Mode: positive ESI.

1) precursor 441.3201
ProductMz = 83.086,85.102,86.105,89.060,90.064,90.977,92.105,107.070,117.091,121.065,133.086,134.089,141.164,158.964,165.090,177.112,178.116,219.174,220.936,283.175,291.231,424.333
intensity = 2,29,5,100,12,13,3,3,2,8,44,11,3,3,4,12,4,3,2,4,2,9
Likely formula C25H44O6 ([M+H]+, ion C25H45O6+). RT = 2.1 min.
Peaks:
85.102 = C6H13+
121.065 = C8H9O+
Candidates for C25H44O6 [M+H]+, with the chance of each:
CCCCCCCCCc1ccc(OCCOCCOCCOCCOCCO)cc1, p=0.47
CCCCCCCCCc1ccccc1OCCOCCOCCOCCOCCO, p=0.04
none of these, p=0.49

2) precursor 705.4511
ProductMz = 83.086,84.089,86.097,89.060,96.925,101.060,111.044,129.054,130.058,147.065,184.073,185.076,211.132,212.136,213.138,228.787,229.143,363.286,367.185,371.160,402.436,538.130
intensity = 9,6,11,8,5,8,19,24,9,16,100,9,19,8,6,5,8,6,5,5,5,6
Small ions: 111.044 C6H7O2+, 101.060 C5H9O2+, 89.060 C4H9O2+, 86.097 C5H12N+, 83.086 C6H11+. RT = 1.7 min

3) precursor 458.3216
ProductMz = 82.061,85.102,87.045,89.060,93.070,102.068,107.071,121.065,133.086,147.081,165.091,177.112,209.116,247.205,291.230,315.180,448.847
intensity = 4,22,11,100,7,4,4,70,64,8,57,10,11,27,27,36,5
Small ions: 121.065 C8H9O+, 93.070 C7H9+, 89.060 C4H9O2+, 87.045 C4H7O2+, 85.102 C6H13+. RT = 1.6 min

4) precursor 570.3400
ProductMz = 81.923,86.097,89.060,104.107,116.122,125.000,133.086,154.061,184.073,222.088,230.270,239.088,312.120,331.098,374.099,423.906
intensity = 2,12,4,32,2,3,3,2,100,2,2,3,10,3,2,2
Small ions: 104.107 C5H14NO+, 86.097 C5H12N+. RT = 1.5 min

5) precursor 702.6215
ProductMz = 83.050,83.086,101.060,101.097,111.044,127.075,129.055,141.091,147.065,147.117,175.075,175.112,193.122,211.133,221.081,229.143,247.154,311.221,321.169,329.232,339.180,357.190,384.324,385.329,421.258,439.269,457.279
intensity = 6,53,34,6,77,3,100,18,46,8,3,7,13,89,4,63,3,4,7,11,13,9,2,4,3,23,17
Small ions: 129.055 C6H9O3+, 111.044 C6H7O2+, 101.097 C6H13O+, 101.060 C5H9O2+, 83.086 C6H11+, 83.050 C5H7O+. RT = 1.7 min

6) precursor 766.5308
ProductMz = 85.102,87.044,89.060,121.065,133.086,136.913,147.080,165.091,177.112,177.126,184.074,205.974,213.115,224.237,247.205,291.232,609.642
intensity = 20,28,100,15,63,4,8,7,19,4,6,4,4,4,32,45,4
Tentatively CCCCCCCCCc1ccc(OCCOCCOCCOCCOCCOCCOCCOCCOCCOCCOCCOCCO)cc1 or a related isomer (C39H72O13, [M+NH4]+). RT = 1.6 min.
Peaks:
85.102 = C6H13+
87.044 = C4H7O2+
89.060 = C4H9O2+
121.065 = C8H9O+
133.086 = C6H13O3+
147.080 = C10H11O+
165.091 = C10H13O2+
177.112 = C8H17O4+
Candidates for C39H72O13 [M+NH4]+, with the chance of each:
CCCCCCCCCc1ccc(OCCOCCOCCOCCOCCOCCOCCOCCOCCOCCOCCOCCO)cc1, p=0.33
CCCCCCC(C)(C)c1ccc(OCCOCCOCCOCCOCCOCCOCCOCCOCCOCCOCCOCCO)cc1, p=0.04
none of these, p=0.63

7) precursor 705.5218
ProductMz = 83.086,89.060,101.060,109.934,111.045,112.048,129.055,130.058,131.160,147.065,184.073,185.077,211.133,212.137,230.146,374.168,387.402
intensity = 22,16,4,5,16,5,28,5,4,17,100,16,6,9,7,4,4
Small ions: 129.055 C6H9O3+, 111.045 C6H7O2+, 89.060 C4H9O2+, 83.086 C6H11+. RT = 1.7 min

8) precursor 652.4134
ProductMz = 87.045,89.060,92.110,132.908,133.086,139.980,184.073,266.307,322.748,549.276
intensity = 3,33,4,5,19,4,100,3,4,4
Small ions: 133.086 C6H13O3+, 89.060 C4H9O2+. RT = 2.2 min

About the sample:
Sample origin: Homo sapiens
Instrument: Exactive (Thermo Scientific)
Treatment: palmitate
Extract: chloroform/methanol
Material: hepatoma cells
Strain: HepG2
Data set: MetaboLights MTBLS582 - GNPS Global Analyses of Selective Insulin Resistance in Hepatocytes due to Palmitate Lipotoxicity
Keywords: Homo sapiens
